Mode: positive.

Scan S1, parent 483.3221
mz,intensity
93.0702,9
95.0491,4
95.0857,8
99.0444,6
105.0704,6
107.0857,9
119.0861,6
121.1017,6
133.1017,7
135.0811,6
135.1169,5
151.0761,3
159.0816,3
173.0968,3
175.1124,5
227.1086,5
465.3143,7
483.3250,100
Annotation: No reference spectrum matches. No formula scored well. By mass alone: 151.0761 C9H11O2+, 135.1169 C10H15+, 135.0811 C9H11O+, 133.1017 C10H13+, 121.1017 C9H13+, 119.0861 C9H11+, 107.0857 C8H11+, 105.0704 C8H9+, 99.0444 C5H7O2+, 95.0857 C7H11+, 95.0491 C6H7O+, 93.0702 C7H9+. It comes off at 7.4 min.

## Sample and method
Source given for the study: environmental samples
MS platform: Q Exactive
Extract: solid-phase extraction (PPL)
Setting: coral reef, Moorea
Material: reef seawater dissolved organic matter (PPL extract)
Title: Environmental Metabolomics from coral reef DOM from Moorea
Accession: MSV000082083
